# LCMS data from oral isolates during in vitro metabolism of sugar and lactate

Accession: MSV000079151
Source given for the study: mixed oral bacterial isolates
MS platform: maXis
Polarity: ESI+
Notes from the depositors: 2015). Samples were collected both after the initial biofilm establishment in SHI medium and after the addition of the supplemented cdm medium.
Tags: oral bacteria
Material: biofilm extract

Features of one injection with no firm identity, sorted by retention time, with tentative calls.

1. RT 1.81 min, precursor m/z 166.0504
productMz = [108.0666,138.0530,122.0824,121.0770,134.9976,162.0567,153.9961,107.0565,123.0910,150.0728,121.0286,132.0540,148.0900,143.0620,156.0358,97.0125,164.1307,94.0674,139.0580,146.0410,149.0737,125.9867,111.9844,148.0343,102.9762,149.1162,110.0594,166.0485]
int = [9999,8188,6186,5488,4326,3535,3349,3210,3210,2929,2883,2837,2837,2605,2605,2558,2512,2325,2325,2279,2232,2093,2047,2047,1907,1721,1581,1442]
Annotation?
Ion formula probably C8H8NO3+. Much of the strong signal is not assigned to this ion.

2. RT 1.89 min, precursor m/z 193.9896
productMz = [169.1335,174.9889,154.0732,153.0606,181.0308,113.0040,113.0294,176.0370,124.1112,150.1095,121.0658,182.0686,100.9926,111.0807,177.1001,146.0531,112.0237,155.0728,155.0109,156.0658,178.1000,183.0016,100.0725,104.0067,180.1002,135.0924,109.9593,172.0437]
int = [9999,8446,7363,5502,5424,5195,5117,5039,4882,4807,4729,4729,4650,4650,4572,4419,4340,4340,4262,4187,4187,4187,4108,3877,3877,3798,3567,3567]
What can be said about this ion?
Ion formula probably C6H5NNaO3S+. This ion alone may not settle the call. Much of the strong signal is not assigned to this ion.

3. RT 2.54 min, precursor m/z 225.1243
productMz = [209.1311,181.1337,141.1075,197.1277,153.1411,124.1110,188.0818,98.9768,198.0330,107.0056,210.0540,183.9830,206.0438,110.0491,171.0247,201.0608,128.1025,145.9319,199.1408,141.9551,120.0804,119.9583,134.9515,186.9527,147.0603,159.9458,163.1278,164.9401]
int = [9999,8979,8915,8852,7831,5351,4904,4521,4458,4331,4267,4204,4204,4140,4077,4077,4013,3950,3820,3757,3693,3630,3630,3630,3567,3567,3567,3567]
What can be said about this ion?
Ion formula probably C11H17N2O3+. This ion alone may not settle the call. Much of the strong signal is not assigned to this ion.

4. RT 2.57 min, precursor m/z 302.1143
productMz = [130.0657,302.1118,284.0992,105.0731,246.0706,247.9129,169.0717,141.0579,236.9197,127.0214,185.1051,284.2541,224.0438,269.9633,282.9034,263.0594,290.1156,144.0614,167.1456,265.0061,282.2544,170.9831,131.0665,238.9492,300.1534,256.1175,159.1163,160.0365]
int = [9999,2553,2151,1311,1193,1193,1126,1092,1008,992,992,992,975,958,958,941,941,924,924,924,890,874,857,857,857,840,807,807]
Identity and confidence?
Tentative formulas, best first: C15H16N3O4+ (43% of fragment height). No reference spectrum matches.

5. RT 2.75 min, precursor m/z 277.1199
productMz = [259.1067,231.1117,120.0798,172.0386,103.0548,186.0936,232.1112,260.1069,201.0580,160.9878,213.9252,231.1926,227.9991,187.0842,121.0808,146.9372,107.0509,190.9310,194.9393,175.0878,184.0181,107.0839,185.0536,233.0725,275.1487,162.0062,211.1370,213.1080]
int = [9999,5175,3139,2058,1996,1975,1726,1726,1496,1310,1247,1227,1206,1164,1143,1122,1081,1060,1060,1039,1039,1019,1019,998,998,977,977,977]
ion = ["C14H15N2O3+","C13H15N2O2+","C8H10N+","C10H6NO2+","C8H7+","","","","","","","","","","","","","","","C10H11N2O+","","C8H11+","C7H9N2O4+","","","","",""]
What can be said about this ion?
Ion C14H17N2O4+, likely [M+H]+ of C14H16N2O4; structure open. Confidence 0.74.

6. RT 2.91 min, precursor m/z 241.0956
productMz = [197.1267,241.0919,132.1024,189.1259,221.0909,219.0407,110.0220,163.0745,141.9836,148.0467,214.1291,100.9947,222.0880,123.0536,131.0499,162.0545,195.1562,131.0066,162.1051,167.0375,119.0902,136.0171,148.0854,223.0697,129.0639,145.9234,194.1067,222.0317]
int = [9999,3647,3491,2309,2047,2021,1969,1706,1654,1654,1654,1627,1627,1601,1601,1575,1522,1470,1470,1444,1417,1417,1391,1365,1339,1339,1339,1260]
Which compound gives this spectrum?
Ion formula probably C12H14N2NaO2+. This ion alone may not settle the call. Much of the strong signal is not assigned to this ion.

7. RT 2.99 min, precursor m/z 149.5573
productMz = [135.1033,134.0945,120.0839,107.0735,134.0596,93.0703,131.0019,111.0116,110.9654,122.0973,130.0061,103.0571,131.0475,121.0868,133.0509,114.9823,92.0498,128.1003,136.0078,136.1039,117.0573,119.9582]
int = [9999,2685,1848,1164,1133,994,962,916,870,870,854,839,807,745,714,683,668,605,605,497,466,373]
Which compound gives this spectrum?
No formula scored well. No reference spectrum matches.

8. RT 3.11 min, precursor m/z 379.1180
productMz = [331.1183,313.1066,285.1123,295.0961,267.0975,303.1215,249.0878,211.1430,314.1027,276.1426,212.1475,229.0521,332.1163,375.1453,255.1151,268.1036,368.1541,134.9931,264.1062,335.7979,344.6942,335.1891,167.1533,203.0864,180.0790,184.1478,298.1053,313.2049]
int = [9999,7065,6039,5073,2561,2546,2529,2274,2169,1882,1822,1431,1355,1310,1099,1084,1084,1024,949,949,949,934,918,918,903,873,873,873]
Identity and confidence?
Tentative formulas, best first: C14H23N2O8S+ (86% of fragment height). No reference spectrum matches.

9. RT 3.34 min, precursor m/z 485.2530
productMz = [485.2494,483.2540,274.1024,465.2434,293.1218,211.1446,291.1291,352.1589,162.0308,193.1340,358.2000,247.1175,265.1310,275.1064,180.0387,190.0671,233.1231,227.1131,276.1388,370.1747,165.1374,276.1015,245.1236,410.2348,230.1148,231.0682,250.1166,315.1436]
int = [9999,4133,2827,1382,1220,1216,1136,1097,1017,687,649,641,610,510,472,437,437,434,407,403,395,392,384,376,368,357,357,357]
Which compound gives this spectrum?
Neutral losses: HF to 465.2434. No formula scored well. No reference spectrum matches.

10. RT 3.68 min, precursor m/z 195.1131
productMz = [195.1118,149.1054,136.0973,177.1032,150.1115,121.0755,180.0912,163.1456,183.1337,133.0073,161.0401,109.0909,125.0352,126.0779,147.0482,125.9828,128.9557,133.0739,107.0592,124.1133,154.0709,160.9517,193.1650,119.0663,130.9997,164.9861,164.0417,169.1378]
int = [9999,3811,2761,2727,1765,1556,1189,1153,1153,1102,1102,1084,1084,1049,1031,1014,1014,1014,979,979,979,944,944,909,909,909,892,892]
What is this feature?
Ion formula probably C10H15N2O2+.

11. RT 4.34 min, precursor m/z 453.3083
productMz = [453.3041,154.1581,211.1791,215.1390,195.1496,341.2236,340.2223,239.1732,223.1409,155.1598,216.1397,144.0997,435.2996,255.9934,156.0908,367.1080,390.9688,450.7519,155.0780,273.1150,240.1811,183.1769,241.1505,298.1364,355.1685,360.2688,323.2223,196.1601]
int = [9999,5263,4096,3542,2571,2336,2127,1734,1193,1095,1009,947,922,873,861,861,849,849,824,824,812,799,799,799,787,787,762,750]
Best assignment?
By mass alone: 154.1581 C10H20N+. Tentative formulas, best first: C23H41N4O5+ (77% of fragment height). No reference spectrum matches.

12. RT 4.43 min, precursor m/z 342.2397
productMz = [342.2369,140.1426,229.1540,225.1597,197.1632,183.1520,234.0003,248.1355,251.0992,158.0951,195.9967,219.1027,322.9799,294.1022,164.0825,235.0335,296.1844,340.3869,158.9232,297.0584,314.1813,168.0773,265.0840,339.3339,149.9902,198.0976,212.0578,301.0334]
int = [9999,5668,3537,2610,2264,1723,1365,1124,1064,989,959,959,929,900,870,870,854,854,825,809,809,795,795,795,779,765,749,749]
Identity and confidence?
By mass alone: 140.1426 C9H18N+. Tentative formulas, best first: C17H32N3O4+ (44% of fragment height). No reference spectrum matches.

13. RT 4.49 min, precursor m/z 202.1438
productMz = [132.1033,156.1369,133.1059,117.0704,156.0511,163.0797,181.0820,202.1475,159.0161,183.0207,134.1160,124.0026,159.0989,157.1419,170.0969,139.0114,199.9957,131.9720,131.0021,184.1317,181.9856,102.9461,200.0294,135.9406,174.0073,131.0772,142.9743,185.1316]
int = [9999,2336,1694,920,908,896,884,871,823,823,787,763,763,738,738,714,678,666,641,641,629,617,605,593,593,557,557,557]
ion = ["C6H14NO2+","C9H18NO+","","C9H9+","","","","","","","C6H16NO2+","","","","","","","","","C10H18NO2+","","","","","","","",""]
What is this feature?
Ion C10H20NO3+, likely [M+H]+ of C10H19NO3; structure open. Confidence 0.77.

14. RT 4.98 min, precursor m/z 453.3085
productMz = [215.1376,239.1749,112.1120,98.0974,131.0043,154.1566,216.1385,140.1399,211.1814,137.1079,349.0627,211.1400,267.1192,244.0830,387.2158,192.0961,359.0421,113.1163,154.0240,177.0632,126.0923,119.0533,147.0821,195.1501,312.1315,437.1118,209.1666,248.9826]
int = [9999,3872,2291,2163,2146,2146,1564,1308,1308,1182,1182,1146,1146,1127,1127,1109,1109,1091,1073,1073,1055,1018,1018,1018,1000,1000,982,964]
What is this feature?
By mass alone: 137.1079 C8H13N2+, 112.1120 C7H14N+, 98.0974 C6H12N+. No formula scored well. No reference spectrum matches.

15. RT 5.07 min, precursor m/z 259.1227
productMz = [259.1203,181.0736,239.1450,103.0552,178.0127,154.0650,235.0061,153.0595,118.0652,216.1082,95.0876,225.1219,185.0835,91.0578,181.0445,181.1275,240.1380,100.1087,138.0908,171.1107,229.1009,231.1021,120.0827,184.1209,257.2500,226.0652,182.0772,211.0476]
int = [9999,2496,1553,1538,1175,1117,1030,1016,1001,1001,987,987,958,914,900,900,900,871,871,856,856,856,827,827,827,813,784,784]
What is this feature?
Neutral losses: C6H6 to 181.0736. No formula scored well. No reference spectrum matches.

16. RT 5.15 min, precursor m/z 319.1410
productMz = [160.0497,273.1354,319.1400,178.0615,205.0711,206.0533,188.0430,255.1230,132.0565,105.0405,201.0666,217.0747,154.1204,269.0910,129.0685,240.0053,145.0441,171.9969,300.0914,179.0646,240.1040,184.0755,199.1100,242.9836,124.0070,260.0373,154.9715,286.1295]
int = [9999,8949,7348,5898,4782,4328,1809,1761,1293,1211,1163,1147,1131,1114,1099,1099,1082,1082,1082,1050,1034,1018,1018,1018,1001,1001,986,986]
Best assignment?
Neutral losses: CH2O2 to 273.1354, CH2O2 + H2O to 255.1230. Tentative formulas, best first: C15H19N4O4+ (82% of fragment height). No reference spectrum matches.

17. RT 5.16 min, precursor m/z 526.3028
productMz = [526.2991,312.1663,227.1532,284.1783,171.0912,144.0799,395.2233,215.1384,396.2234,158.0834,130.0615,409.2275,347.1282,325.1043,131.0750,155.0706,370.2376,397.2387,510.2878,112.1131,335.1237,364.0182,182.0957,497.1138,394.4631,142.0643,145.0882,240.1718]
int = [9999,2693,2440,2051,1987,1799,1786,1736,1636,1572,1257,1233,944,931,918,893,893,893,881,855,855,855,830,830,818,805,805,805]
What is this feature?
By mass alone: 112.1131 C7H14N+. No formula scored well. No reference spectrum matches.

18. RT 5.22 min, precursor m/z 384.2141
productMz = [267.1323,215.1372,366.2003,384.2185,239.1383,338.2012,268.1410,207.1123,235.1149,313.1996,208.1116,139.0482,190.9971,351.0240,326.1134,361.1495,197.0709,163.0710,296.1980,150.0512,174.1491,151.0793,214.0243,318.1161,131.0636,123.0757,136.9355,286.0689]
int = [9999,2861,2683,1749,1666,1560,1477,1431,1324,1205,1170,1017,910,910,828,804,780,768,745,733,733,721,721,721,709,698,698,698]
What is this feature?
Neutral losses: H2O to 366.2003. Tentative formulas, best first: C18H30N3O6+ (83% of fragment height). If right, neutral C18H29N3O6, [M+H]+. Assuming C18H30N3O6+: fragment formulas: 366.2003 C18H28N3O5+, 313.1996 C17H29O5+, 296.1980 C15H26N3O3+, 267.1323 C13H19N2O4+, 239.1383 C12H19N2O3+, 235.1149 C10H19O6+, 215.1372 C10H19N2O3+, 208.1116 C15H14N+, 207.1123 C11H15N2O2+, 197.0709 C12H9N2O+, 174.1491 C9H20NO2+, 163.0710 C5H11N2O4+, 150.0512 C3H8N3O4+, 139.0482 C6H7N2O2+, 123.0757 C3H11N2O3+. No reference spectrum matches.

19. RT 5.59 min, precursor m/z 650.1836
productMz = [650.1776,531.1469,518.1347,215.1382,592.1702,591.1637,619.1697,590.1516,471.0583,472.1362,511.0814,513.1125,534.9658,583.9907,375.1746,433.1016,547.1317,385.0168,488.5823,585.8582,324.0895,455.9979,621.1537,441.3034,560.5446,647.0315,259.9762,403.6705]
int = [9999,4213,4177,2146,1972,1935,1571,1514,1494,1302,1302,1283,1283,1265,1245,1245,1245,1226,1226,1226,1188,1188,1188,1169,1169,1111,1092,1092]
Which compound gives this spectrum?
Neutral losses: C5H8O4 to 518.1347. No formula scored well. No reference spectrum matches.
